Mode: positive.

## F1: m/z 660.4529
67.0547, int 93 (C5H7+); 73.0288, int 75 (C3H5O2+); 79.0545, int 130 (C6H7+); 81.0338, int 149 (C5H5O+); 81.0702, int 109 (C6H9+)
83.0494, int 125 (C5H7O+); 87.0442, int 118 (C4H7O2+); 89.0599, int 394 (C4H9O2+); 91.0544, int 102 (C7H7+); 93.0700, int 106 (C7H9+)
95.0494, int 89 (C6H7O+); 95.0856, int 100 (C7H11+); 97.0649, int 54 (C6H9O+); 105.0700, int 88 (C8H9+); 107.0491, int 60 (C7H7O+)
107.0856, int 53 (C8H11+); 119.0857, int 75 (C9H11+); 121.1014, int 46 (C9H13+); 123.0807, int 46 (C8H11O+); 131.0856, int 91 (C10H11+)
133.0861, int 223; 133.1015, int 47; 145.1011, int 50 (C11H13+); 157.1017, int 47 (C12H13+); 171.1382, int 54 (C10H19O2+)
177.1125, int 53; 185.1539, int 999 (C11H21O2+); 186.1574, int 58
Annotation: [M+NH4]+ of C31H62O13; best candidate, uncertain: CCCCCCCCC(=O)OCCOCCOCCOCCOCCOCCOCCOCCOCCOCCOCCO. A better scan would help confirm this. Elutes at 5.7 min.
Candidates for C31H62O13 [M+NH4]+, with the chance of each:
- 0.61 CCCCCCCCC(=O)OCCOCCOCCOCCOCCOCCOCCOCCOCCOCCOCCO
- 0.39 other

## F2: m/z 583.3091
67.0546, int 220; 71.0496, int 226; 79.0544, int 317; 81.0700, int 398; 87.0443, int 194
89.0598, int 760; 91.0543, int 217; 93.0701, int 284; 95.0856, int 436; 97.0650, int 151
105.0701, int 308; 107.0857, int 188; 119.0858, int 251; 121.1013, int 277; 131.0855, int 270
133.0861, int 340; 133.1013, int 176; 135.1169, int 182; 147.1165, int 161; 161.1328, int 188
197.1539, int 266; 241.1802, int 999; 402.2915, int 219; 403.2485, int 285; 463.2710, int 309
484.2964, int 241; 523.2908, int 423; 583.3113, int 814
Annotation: Neutral losses: C2H4O2 to 523.2908, C6H12O6 to 403.2485. Small ions: 161.1328 C12H17+, 147.1165 C11H15+, 135.1169 C10H15+, 131.0855 C10H11+, 121.1013 C9H13+, 119.0858 C9H11+, 107.0857 C8H11+, 105.0701 C8H9+, 95.0856 C7H11+, 93.0701 C7H9+, 91.0543 C7H7+, 89.0598 C4H9O2+, 87.0443 C4H7O2+, 81.0700 C6H9+, 79.0544 C6H7+, 71.0496 C4H7O+, 67.0546 C5H7+. Tentative formulas, best first: C30H47O11+ (score 0.22, explains 96%). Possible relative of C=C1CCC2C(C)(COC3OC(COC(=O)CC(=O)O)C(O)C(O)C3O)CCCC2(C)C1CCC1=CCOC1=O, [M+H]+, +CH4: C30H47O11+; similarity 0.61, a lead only. Elutes at 5.7 min.

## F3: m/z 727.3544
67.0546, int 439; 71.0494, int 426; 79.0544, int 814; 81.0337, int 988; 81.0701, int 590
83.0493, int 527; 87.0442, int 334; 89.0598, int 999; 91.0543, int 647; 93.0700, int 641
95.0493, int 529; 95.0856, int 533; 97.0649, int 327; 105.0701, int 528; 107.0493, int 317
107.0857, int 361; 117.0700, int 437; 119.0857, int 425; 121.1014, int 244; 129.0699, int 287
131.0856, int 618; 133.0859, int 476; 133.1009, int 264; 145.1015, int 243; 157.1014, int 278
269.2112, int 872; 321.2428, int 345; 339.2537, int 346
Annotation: Small ions: 157.1014 C12H13+, 145.1015 C11H13+, 131.0856 C10H11+, 129.0699 C10H9+, 121.1014 C9H13+, 119.0857 C9H11+, 117.0700 C9H9+, 107.0857 C8H11+, 105.0701 C8H9+, 95.0856 C7H11+, 93.0700 C7H9+, 91.0543 C7H7+, 89.0598 C4H9O2+, 87.0442 C4H7O2+, 81.0701 C6H9+, 79.0544 C6H7+, 71.0494 C4H7O+, 67.0546 C5H7+. Tentative formulas, best first: C36H55O15+ (score 0.44, explains 100%). Elutes at 5.6 min.

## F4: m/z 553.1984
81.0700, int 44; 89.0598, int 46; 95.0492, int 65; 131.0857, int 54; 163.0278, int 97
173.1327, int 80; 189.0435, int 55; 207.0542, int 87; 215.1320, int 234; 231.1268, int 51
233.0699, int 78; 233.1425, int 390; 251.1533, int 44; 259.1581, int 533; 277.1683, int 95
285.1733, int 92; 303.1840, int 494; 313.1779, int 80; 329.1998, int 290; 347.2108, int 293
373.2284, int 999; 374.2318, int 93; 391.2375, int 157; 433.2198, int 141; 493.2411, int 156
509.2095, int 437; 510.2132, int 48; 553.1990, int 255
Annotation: Neutral losses: CO2 to 509.2095. Small ions: 173.1327 C13H17+, 131.0857 C10H11+. Elutes at 5.7 min.

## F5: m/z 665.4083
55.0547, int 117 (C4H7+); 67.0547, int 195 (C5H7+); 73.0288, int 162 (C3H5O2+); 79.0545, int 417 (C6H7+); 81.0337, int 577 (C5H5O+)
81.0701, int 244 (C6H9+); 83.0493, int 376 (C5H7O+); 87.0442, int 221 (C4H7O2+); 89.0598, int 629 (C4H9O2+); 91.0544, int 307 (C7H7+)
93.0700, int 238 (C7H9+); 95.0492, int 270 (C6H7O+); 95.0856, int 197 (C7H11+); 97.0651, int 170 (C6H9O+); 99.0442, int 136 (C5H7O2+)
105.0701, int 300 (C8H9+); 107.0493, int 140 (C7H7O+); 107.0856, int 130 (C8H11+); 117.0704, int 156 (C9H9+); 119.0855, int 160 (C9H11+)
121.1014, int 107 (C9H13+); 129.0699, int 137 (C10H9+); 131.0856, int 284 (C10H11+); 133.0860, int 350; 133.1009, int 154
145.1013, int 143 (C11H13+); 233.1543, int 128 (C15H21O2+); 665.4092, int 999 (C31H62NaO13+ precursor)
Annotation: [M+Na]+ of C31H62O13; best candidate, uncertain: CCCCCCCCC(=O)OCCOCCOCCOCCOCCOCCOCCOCCOCCOCCOCCO. This ion alone may not settle the call. Elutes at 5.7 min.

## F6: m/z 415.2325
55.0548, int 63 (C4H7+); 67.0546, int 149 (C5H7+); 69.0703, int 78 (C5H9+); 71.0495, int 58 (C4H7O+); 79.0544, int 201 (C6H7+)
81.0701, int 346 (C6H9+); 85.0649, int 87 (C5H9O+); 89.0598, int 240 (C4H9O2+); 91.0543, int 411 (C7H7+); 93.0700, int 326 (C7H9+)
95.0856, int 340 (C7H11+); 105.0700, int 441 (C8H9+); 107.0856, int 253 (C8H11+); 109.1013, int 122 (C8H13+); 119.0857, int 794 (C9H11+)
120.0889, int 50; 121.1013, int 163 (C9H13+); 133.0864, int 109; 133.1012, int 664; 134.1043, int 59
135.1168, int 50 (C10H15+); 147.1169, int 367 (C11H15+); 159.1172, int 47 (C12H15+); 175.1483, int 999 (C13H19+); 176.1517, int 112
216.1832, int 58; 235.1696, int 77 (C15H23O2+ (loss of C6H12O6)); 369.1393, int 50
Annotation: C21H35O8+; most likely C21H34O8 as [M+H]+. No structure assigned. Elutes at 5.7 min.
Candidates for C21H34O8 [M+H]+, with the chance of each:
- 0.11 CC(=O)OC(C)C=CC1=C(C)CC(OC2OC(CO)C(O)C(O)C2O)CC1(C)C (in silico)
- 0.89 other

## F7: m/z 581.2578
67.0546, int 34; 79.0544, int 51 (C6H7+); 81.0337, int 56 (C5H5O+); 81.0701, int 43 (C6H9+); 83.0495, int 45 (C5H7O+)
87.0442, int 53 (C4H7O2+); 89.0598, int 109 (C4H9O2+); 91.0543, int 37; 93.0701, int 38; 95.0493, int 37
95.0858, int 44 (C7H11+); 105.0700, int 39; 119.0858, int 27; 131.0857, int 36; 133.0857, int 54
145.1012, int 27; 261.1299, int 50; 357.1620, int 31; 401.1939, int 108; 401.2877, int 999 (C20H42NaO6+ (loss of C4H4O6S))
402.2903, int 88; 455.2986, int 601 (C23H44NaO7+ (loss of CH2O5S)); 456.3009, int 79; 483.2932, int 827 (C24H44NaO8+ (loss of H2O4S)); 484.2981, int 101
499.2860, int 49 (C24H44NaO9+ (loss of H2O3S)); 501.3030, int 46 (C24H46NaO9+ (loss of SO3)); 563.2487, int 70 (C24H44NaO11S+ (loss of H2O))
Annotation: Best ion formula, uncertain: C24H46NaO12S+. Elutes at 5.7 min.

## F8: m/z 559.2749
67.0546, int 158 (C5H7+); 69.0702, int 56 (C5H9+); 79.0544, int 102 (C6H7+); 81.0700, int 49 (C6H9+); 85.1013, int 49 (C6H13+)
89.0598, int 110 (C4H9O2+); 91.0543, int 158 (C7H7+); 93.0699, int 151 (C7H9+); 95.0856, int 219 (C7H11+); 99.0441, int 56 (C5H7O2+)
105.0700, int 158 (C8H9+); 107.0856, int 90 (C8H11+); 117.0699, int 122 (C9H9+); 119.0856, int 112 (C9H11+); 129.0699, int 247 (C10H9+)
131.0856, int 98 (C10H11+); 133.1012, int 64; 143.0857, int 269 (C11H11+); 145.1013, int 124 (C11H13+); 157.1014, int 240 (C12H13+)
171.1168, int 106 (C13H15+); 179.0010, int 168; 199.1482, int 999 (C15H19+); 200.1517, int 90; 206.9960, int 46
225.0066, int 68; 259.1693, int 133 (C17H23O2+); 515.2259, int 79
Annotation: Best ion formula, uncertain: C27H43O12+. Elutes at 5.7 min.

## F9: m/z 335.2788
56.9653, int 38; 57.0704, int 225 (C4H9+); 71.0859, int 273 (C5H11+); 73.0651, int 25; 83.0858, int 30
85.1014, int 243 (C6H13+); 89.0598, int 999; 90.0632, int 25; 107.0705, int 67 (C4H11O3+); 133.0860, int 275
151.0966, int 44 (C6H15O4+ (loss of C12H24O)); 177.1118, int 41; 195.1228, int 127 (C8H19O5+ (loss of C10H20)); 335.2796, int 29 (C18H39O5+ precursor)
Annotation: Tentatively 2-[2-[2-(2-decoxyethoxy)ethoxy]ethoxy]ethanol, CCCCCCCCCCOCCOCCOCCOCCO or a related isomer (C18H38O5, [M+H]+). Elutes at 5.7 min.
Candidates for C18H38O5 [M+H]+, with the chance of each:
- 0.70 2-[2-[2-(2-decoxyethoxy)ethoxy]ethoxy]ethanol, CCCCCCCCCCOCCOCCOCCOCCO
- 0.30 other

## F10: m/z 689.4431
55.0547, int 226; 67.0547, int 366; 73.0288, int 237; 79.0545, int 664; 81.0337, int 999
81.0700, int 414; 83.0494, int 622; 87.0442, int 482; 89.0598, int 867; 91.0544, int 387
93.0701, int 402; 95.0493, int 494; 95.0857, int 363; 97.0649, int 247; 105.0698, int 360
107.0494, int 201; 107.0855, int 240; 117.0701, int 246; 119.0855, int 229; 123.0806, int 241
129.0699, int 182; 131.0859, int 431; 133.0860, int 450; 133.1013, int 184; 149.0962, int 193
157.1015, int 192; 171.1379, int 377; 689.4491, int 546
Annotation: Small ions: 157.1015 C12H13+, 131.0859 C10H11+, 129.0699 C10H9+, 119.0855 C9H11+, 117.0701 C9H9+, 107.0855 C8H11+, 105.0698 C8H9+, 95.0857 C7H11+, 93.0701 C7H9+, 91.0544 C7H7+, 89.0598 C4H9O2+, 87.0442 C4H7O2+, 81.0700 C6H9+, 79.0545 C6H7+, 73.0288 C3H5O2+, 67.0547 C5H7+, 55.0547 C4H7+. Elutes at 5.7 min.

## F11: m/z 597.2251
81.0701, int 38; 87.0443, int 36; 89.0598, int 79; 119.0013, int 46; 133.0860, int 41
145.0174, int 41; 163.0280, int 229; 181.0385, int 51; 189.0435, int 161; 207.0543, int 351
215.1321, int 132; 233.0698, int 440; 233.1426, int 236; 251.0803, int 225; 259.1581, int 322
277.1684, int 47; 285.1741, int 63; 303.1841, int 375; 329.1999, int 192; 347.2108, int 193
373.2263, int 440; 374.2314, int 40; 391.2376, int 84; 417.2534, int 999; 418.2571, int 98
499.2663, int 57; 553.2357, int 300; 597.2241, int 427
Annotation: Neutral losses: CO2 to 553.2357. Small ions: 89.0598 C4H9O2+. Elutes at 5.7 min.

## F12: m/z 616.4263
79.0545, int 21; 81.0338, int 21; 81.0701, int 29; 87.0443, int 30; 89.0598, int 181 (C4H9O2+)
95.0492, int 24; 133.0860, int 103; 177.1122, int 27; 185.1538, int 999 (C11H21O2+); 186.1572, int 42
Annotation: [M+NH4]+ of C29H58O12; best candidate, uncertain: CCCCCCCCC(=O)OCCOCCOCCOCCOCCOCCOCCOCCOCCOCCO. Elutes at 5.6 min.
Candidates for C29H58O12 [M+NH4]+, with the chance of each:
- 0.63 CCCCCCCCC(=O)OCCOCCOCCOCCOCCOCCOCCOCCOCCOCCO
- 0.37 other

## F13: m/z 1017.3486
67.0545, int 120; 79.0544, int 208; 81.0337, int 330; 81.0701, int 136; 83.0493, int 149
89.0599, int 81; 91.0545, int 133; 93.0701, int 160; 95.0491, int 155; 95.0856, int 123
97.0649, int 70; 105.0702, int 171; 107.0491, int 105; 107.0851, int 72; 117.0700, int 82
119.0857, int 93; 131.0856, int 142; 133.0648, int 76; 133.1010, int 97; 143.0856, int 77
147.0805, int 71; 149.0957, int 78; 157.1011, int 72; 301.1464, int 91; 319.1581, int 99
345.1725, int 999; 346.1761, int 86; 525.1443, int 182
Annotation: Small ions: 157.1011 C12H13+, 143.0856 C11H11+, 131.0856 C10H11+, 119.0857 C9H11+, 117.0700 C9H9+, 107.0851 C8H11+, 105.0702 C8H9+, 95.0856 C7H11+, 93.0701 C7H9+, 91.0545 C7H7+, 89.0599 C4H9O2+, 81.0701 C6H9+, 79.0544 C6H7+, 67.0545 C5H7+. Elutes at 5.6 min.

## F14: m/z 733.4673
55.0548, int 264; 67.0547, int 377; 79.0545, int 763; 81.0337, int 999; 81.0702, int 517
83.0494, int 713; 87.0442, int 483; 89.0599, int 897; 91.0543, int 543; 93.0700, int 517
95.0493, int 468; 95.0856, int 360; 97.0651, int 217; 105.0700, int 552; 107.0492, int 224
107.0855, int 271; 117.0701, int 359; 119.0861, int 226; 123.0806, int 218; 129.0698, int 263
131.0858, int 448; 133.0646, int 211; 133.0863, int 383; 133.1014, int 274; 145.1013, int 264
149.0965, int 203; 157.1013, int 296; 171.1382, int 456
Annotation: Small ions: 157.1013 C12H13+, 149.0965 C10H13O+, 145.1013 C11H13+, 131.0858 C10H11+, 129.0698 C10H9+, 119.0861 C9H11+, 117.0701 C9H9+, 107.0855 C8H11+, 105.0700 C8H9+, 97.0651 C6H9O+, 95.0856 C7H11+, 93.0700 C7H9+, 91.0543 C7H7+, 89.0599 C4H9O2+, 87.0442 C4H7O2+, 81.0702 C6H9+, 79.0545 C6H7+, 67.0547 C5H7+, 55.0548 C4H7+. Elutes at 5.7 min.

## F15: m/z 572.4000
55.0548, int 166 (C4H7+); 67.0546, int 152 (C5H7+); 73.0287, int 183 (C3H5O2+); 79.0544, int 222 (C6H7+); 81.0336, int 210 (C5H5O+)
81.0701, int 197 (C6H9+); 83.0494, int 176 (C5H7O+); 87.0444, int 236 (C4H7O2+); 89.0598, int 999 (C4H9O2+); 91.0543, int 193 (C7H7+)
93.0702, int 206 (C7H9+); 95.0858, int 178 (C7H11+); 105.0697, int 224 (C8H9+); 119.0855, int 157 (C9H11+); 129.0700, int 232 (C10H9+)
131.0856, int 199 (C10H11+); 133.0859, int 427; 143.0855, int 178 (C11H11+); 145.1011, int 174 (C11H13+); 157.1016, int 190 (C12H13+)
182.9966, int 184; 185.1535, int 457 (C11H21O2+); 209.0119, int 203; 271.1698, int 156 (C18H23O2+); 390.2024, int 306
391.2004, int 375; 392.2028, int 743; 393.1953, int 941
Annotation: [M+NH4]+ of C27H54O11; best candidate, uncertain: CCCCCCCCC(=O)OCCOCCOCCOCCOCCOCCOCCOCCOCCO. A better scan would help confirm this. Elutes at 5.7 min.
Candidates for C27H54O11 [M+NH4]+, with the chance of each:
- 0.57 CCCCCCCCC(=O)OCCOCCOCCOCCOCCOCCOCCOCCOCCO
- 0.43 other

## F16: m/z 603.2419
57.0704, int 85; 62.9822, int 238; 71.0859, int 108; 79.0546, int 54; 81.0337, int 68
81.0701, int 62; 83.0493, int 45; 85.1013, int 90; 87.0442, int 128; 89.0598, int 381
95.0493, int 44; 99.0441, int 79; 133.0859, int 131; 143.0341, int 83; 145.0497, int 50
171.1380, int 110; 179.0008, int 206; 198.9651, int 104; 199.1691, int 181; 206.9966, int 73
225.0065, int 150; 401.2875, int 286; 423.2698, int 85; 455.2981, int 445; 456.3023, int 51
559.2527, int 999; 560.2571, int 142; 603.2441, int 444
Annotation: Neutral losses: CO2 to 559.2527. Small ions: 89.0598 C4H9O2+, 87.0442 C4H7O2+, 85.1013 C6H13+, 81.0701 C6H9+, 79.0546 C6H7+, 71.0859 C5H11+, 57.0704 C4H9+. Elutes at 5.7 min.

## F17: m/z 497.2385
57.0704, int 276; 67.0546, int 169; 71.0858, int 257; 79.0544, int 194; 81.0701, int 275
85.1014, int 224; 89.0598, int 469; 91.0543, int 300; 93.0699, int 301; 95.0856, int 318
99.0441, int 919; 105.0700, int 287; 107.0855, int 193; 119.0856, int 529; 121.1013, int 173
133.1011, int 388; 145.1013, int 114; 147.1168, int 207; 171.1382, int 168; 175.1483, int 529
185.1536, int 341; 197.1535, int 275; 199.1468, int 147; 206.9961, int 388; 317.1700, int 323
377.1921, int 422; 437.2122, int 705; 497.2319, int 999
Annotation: Small ions: 147.1168 C11H15+, 145.1013 C11H13+, 121.1013 C9H13+, 119.0856 C9H11+, 107.0855 C8H11+, 105.0700 C8H9+, 95.0856 C7H11+, 93.0699 C7H9+, 91.0543 C7H7+, 89.0598 C4H9O2+, 85.1014 C6H13+, 81.0701 C6H9+, 79.0544 C6H7+, 71.0858 C5H11+, 67.0546 C5H7+, 57.0704 C4H9+. Elutes at 5.7 min.

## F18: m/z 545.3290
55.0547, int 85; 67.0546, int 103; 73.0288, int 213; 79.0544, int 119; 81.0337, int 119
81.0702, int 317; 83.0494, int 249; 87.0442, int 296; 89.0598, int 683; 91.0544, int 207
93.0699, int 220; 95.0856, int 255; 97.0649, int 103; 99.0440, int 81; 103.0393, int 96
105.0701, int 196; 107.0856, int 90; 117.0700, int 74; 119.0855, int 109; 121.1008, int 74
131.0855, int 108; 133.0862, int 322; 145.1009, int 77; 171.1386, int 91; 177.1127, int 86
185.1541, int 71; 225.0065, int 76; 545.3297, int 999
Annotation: Small ions: 171.1386 C10H19O2+, 145.1009 C11H13+, 131.0855 C10H11+, 121.1008 C9H13+, 119.0855 C9H11+, 117.0700 C9H9+, 107.0856 C8H11+, 105.0701 C8H9+, 103.0393 C4H7O3+, 95.0856 C7H11+, 93.0699 C7H9+, 91.0544 C7H7+, 89.0598 C4H9O2+, 87.0442 C4H7O2+, 83.0494 C5H7O+, 81.0702 C6H9+, 79.0544 C6H7+, 73.0288 C3H5O2+, 67.0546 C5H7+, 55.0547 C4H7+. Tentative formulas, best first: C28H49O10+ (score 0.19, explains 100%). Elutes at 5.7 min.

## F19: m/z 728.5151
55.0548, int 117 (C4H7+); 67.0546, int 207 (C5H7+); 71.0496, int 118 (C4H7O+); 79.0544, int 368 (C6H7+); 81.0336, int 402 (C5H5O+)
81.0701, int 263 (C6H9+); 83.0493, int 228 (C5H7O+); 87.0442, int 140 (C4H7O2+); 89.0598, int 646 (C4H9O2+); 91.0543, int 255 (C7H7+)
93.0700, int 192 (C7H9+); 95.0490, int 232 (C6H7O+); 95.0856, int 285 (C7H11+); 97.0647, int 156 (C6H9O+); 105.0699, int 235 (C8H9+)
107.0494, int 114 (C7H7O+); 107.0856, int 136 (C8H11+); 117.0698, int 136 (C9H9+); 119.0855, int 141 (C9H11+); 121.1014, int 107 (C9H13+)
129.0699, int 109 (C10H9+); 131.0855, int 246 (C10H11+); 133.0860, int 326; 133.1006, int 128; 143.0858, int 127 (C11H11+)
145.1012, int 114 (C11H13+); 269.2109, int 259 (C16H29O3+); 323.2584, int 999 (C20H35O3+)
Annotation: Best ion formula, uncertain: C36H74NO13+. The call may need more than this one scan. Elutes at 5.7 min.
Candidates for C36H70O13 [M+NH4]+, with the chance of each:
- 0.09 CCCCCCCCCC(=O)OCCOCCOCCOCCOCCOCCOCCOCCOCCOCCOC(=O)CCCCC
- 0.06 CCCCC(CC)C(=O)OCCOCCOCCOCCOCCOCCOCCOCCOCCOCCOC(=O)C(CC)CCCC
- 0.03 CCCCCCCC(=O)OCCOCCOCCOCCOCCOCCOCCOCCOCCOCCOC(=O)C(CC)CCCC
- 0.82 other

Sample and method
Acquired on: Q Exactive
Study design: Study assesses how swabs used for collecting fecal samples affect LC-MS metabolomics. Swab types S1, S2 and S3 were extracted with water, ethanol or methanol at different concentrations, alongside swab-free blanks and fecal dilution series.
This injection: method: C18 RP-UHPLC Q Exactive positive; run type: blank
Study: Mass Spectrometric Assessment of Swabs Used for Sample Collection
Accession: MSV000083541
